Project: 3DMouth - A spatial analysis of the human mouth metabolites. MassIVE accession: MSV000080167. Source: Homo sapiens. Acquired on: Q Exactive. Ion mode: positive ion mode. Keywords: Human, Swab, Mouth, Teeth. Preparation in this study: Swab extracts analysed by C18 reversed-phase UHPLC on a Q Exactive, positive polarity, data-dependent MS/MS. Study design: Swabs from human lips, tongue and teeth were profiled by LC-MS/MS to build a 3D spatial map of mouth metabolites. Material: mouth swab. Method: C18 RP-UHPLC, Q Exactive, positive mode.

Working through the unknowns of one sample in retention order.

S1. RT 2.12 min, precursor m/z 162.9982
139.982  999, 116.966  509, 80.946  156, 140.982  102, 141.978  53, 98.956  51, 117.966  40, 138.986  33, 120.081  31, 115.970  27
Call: Likely inorganic or metal-containing ion. (p = 0.80)

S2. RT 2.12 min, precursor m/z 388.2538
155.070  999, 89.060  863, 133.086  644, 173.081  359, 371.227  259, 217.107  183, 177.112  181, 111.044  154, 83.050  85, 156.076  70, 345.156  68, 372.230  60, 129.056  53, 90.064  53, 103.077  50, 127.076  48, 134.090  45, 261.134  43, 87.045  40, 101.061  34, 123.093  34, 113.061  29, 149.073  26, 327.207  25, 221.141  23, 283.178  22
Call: [M+NH4]+ of C16H34O9; best candidate, uncertain: Octaethylene glycol, OCCOCCOCCOCCOCCOCCOCCOCCO. Class: Organooxygen compounds. (p = 0.54).
Candidates for C16H34O9 [M+NH4]+, with the chance of each: Octaethylene glycol, OCCOCCOCCOCCOCCOCCOCCOCCO 0.54 | something else 0.46
Peak formulas, by exact mass: 371.227 C16H35O9+ loss of NH3 | 177.112 C8H17O4+ | 173.081 C8H13O4+ | 127.076 C7H11O2+ | 111.044 C6H7O2+ | 89.060 C4H9O2+ | 87.045 C4H7O2+ | 83.050 C5H7O+

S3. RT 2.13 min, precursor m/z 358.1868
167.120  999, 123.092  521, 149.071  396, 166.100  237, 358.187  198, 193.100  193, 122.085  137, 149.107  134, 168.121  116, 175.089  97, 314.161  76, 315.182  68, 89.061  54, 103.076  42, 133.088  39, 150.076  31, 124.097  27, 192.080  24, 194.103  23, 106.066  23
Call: Likely formula C18H23N5O3 ([M+H]+, ion C18H24N5O3+).

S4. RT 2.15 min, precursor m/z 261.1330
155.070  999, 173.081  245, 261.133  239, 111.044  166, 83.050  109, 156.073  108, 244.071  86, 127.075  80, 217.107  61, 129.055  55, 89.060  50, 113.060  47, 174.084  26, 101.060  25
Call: Reads as magnesium adduct ion (MgC12H19N3O2+). (p = 0.65)

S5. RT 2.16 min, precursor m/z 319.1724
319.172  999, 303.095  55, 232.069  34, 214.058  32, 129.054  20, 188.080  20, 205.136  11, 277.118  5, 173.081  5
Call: Tentative composition C13H28NaO7+. This ion alone may not settle the call.

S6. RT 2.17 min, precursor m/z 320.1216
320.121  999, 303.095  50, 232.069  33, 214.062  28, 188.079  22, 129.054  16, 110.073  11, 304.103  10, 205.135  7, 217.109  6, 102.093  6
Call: Likely formula C13H19N3O5 ([M+Na]+, ion C13H19N3NaO5+). (p = 0.87).
Peak formulas, by exact mass: 320.121 precursor | 304.103 C13H17N2NaO5+• | 303.095 C13H16N2NaO5+ loss of NH3 | 232.069 C9H11N3NaO3+ loss of C4H8O2 | 217.109 C10H17O5+ loss of C3H2N3Na | 214.062 C11H8N3O2+ loss of C2H11NaO3 | 205.135 C12H17N2O+ loss of CH2NNaO4 | 188.079 C8H11N3NaO+ loss of C5H8O4 | 129.054 C6H9O3+ loss of C7H10N3NaO2 | 102.093 C5H12NO+

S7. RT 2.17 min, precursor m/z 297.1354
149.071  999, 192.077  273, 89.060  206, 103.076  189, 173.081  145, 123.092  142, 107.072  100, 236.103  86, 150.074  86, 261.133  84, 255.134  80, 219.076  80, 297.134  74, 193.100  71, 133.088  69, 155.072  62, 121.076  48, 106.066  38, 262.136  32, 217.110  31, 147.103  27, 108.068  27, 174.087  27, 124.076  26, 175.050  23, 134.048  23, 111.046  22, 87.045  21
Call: Tentative composition C16H17N4O2+. This ion alone may not settle the call. (p = 0.60).
Peak formulas, by exact mass: 297.134 precursor | 192.077 C9H10N3O2+ loss of C7H7N | 149.071 C8H9N2O+ loss of C8H8N2O | 123.092 C7H11N2+ loss of C9H6N2O2 | 121.076 C7H9N2+ loss of C9H8N2O2 | 103.076 C5H11O2+ loss of C11H6N4

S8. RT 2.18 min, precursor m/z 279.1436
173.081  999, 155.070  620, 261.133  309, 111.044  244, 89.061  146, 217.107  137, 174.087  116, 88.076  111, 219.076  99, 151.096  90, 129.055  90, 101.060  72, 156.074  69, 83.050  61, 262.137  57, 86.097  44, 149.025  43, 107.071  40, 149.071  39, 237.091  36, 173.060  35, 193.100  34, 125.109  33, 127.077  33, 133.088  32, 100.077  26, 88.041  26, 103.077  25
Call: [M+H]+ of C12H22O7; a weak lead is O=C(CCCCC(=O)OCCOCCO)OCCO or something close to it. Class: Fatty Acyls. (p = 0.52).
Candidates for C12H22O7 [M+H]+, with the chance of each: O=C(CCCCC(=O)OCCOCCO)OCCO 0.27 | 6-[2-[2-(2-hydroxyethoxy)ethoxy]ethoxy]-6-oxohexanoic acid, O=C(O)CCCCC(=O)OCCOCCOCCO 0.03 | something else 0.70
Peak formulas, by exact mass: 261.133 C12H21O6+ loss of H2O | 217.107 C10H17O5+ loss of C2H6O2 | 173.081 C8H13O4+ loss of C4H10O3 | 151.096 C6H15O4+ loss of C6H8O3 | 129.055 C6H9O3+ loss of C6H14O4 | 111.044 C6H7O2+ loss of C6H16O5 | 101.060 C5H9O2+ loss of C7H14O5 | 89.061 C4H9O2+ loss of C8H14O5 | 83.050 C5H7O+ loss of C7H16O6

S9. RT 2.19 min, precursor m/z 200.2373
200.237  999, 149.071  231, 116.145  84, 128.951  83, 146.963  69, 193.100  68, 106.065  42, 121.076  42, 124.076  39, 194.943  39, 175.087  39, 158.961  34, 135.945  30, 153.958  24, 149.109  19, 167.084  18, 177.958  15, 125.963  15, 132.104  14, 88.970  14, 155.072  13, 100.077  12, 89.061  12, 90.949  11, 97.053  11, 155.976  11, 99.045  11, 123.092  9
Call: Tentative composition C13H30N+. A better scan would help confirm this.

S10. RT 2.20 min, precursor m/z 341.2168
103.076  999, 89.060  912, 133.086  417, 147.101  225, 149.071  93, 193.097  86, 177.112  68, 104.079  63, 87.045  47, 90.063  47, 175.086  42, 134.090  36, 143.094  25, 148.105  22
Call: [M+H]+ of C15H32O8; a weak lead is COCCOCCOCCOCCOCCOCCOCCO or something close to it. Class: Organooxygen compounds. (p = 0.52).
Candidates for C15H32O8 [M+H]+, with the chance of each: COCCOCCOCCOCCOCCOCCOCCO 0.40 | something else 0.60
Peak formulas, by exact mass: 177.112 C8H17O4+ loss of C7H16O4 | 147.101 C7H15O3+ loss of C8H18O5 | 103.076 C5H11O2+ | 89.060 C4H9O2+ | 87.045 C4H7O2+

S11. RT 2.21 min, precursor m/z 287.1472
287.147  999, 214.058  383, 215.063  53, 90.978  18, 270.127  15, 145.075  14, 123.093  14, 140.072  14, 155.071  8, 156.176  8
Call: Tentative composition C13H20N4NaO2+. This ion alone may not settle the call. (p = 0.76).
Peak formulas, by exact mass: 287.147 precursor | 214.058 C9H9N3NaO2+ loss of C4H11N

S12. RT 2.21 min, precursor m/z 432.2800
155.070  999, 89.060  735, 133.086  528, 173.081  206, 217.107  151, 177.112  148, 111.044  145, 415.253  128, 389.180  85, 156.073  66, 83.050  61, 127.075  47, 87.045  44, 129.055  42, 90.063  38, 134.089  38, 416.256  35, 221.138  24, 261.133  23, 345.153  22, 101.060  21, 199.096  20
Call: [M+NH4]+ of C18H38O10; best candidate, uncertain: Nonaethylene glycol, OCCOCCOCCOCCOCCOCCOCCOCCOCCO. Class: Organooxygen compounds. (p = 0.59).
Candidates for C18H38O10 [M+NH4]+, with the chance of each: Nonaethylene glycol, OCCOCCOCCOCCOCCOCCOCCOCCOCCO 0.59 | something else 0.41
Peak formulas, by exact mass: 415.253 C18H39O10+ loss of NH3 | 217.107 C10H17O5+ | 177.112 C8H17O4+ | 173.081 C8H13O4+ | 129.055 C6H9O3+ | 127.075 C7H11O2+ | 111.044 C6H7O2+ | 89.060 C4H9O2+ | 87.045 C4H7O2+ | 83.050 C5H7O+

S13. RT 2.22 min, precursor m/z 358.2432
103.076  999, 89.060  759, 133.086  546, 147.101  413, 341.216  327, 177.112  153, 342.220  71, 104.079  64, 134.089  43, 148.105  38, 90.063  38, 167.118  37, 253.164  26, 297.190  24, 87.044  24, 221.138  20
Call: Likely COCCOCCOCCOCCOCCOCCOCCO (C15H32O8, [M+NH4]+). Class: Organooxygen compounds. (p = 0.76).
Candidates for C15H32O8 [M+NH4]+, with the chance of each: COCCOCCOCCOCCOCCOCCOCCO 0.76 | something else 0.24
Peak formulas, by exact mass: 341.216 C15H33O8+ loss of NH3 | 177.112 C8H17O4+ loss of C7H19NO4 | 147.101 C7H15O3+ (piece *CCOCCOCCOC) | 103.076 C5H11O2+ (piece *CCOCCOC) | 89.060 C4H9O2+

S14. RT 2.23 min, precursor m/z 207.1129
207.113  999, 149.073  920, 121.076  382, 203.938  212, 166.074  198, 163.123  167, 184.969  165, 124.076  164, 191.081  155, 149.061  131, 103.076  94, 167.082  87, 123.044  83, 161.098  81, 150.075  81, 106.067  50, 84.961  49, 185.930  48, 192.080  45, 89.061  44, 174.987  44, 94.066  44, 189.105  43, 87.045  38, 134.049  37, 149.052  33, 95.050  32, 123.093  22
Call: Likely formula C11H14N2O2 ([M+H]+, ion C11H15N2O2+).

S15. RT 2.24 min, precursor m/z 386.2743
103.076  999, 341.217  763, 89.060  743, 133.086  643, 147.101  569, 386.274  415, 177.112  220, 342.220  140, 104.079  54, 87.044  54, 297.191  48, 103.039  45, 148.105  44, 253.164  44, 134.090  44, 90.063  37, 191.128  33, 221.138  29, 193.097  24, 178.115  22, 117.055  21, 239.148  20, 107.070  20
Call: Tentative composition C17H40NO8+. (p = 0.59).
Peak formulas, by exact mass: 386.274 precursor | 341.217 C15H33O8+ loss of C2H7N | 297.191 C13H29O7+ loss of C4H11NO | 253.164 C11H25O6+ loss of C6H15NO2 | 177.112 C8H17O4+ | 147.101 C7H15O3+ | 103.076 C5H11O2+ | 103.039 C4H7O3+ | 89.060 C4H9O2+ | 87.044 C4H7O2+

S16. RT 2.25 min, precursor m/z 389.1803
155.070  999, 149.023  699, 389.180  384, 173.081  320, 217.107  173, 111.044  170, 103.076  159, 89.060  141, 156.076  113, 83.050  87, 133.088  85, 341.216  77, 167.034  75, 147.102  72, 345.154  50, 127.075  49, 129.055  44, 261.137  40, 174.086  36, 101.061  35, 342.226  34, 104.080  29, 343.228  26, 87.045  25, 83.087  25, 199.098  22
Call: [M+H]+ of C18H28O9; best candidate, uncertain: 1,4,7,14,17-pentaoxacyclotricosane-8,13,18,23-tetrone, O=C1CCCCC(=O)OCCOC(=O)CCCCC(=O)OCCOCCO1. (p = 0.63).
Candidates for C18H28O9 [M+H]+, with the chance of each: 1,4,7,14,17-pentaoxacyclotricosane-8,13,18,23-tetrone, O=C1CCCCC(=O)OCCOC(=O)CCCCC(=O)OCCOCCO1 0.63 | something else 0.37
Peak formulas, by exact mass: 389.180 precursor | 345.154 C16H25O8+ loss of C2H4O | 217.107 C10H17O5+ loss of C8H12O4 | 173.081 C8H13O4+ | 167.034 C8H7O4+ | 149.023 C8H5O3+ | 147.102 C7H15O3+ | 129.055 C6H9O3+ | 127.075 C7H11O2+ | 111.044 C6H7O2+ | 103.076 C5H11O2+ | 89.060 C4H9O2+ | 83.050 C5H7O+

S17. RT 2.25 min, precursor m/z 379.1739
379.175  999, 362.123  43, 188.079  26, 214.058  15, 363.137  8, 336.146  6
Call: The ion is C15H32KO8+. This ion alone may not settle the call.

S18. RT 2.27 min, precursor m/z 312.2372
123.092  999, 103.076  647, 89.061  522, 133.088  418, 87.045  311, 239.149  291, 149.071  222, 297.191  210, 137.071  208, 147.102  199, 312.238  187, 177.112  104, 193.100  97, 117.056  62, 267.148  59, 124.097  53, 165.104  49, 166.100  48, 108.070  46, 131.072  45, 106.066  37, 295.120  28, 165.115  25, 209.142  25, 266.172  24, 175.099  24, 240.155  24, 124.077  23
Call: Small ions: 123.092 C7H11N2+, 89.061 C4H9O2+, 87.045 C4H7O2+. No confident formula. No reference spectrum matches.

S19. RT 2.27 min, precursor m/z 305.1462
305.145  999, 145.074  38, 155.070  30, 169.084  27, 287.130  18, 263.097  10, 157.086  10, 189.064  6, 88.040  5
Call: Tentative composition C14H22N2NaO4+. This ion alone may not settle the call. (p = 0.65).
Peak formulas, by exact mass: 305.145 precursor | 189.064 C8H10N2NaO2+ loss of C6H12O2 | 169.084 C7H14NaO3+ loss of C7H8N2O | 157.086 C8H13O3+ loss of C6H9N2NaO | 145.074 C7H10N2Na+ loss of C7H12O4 | 88.040 C3H6NO2+
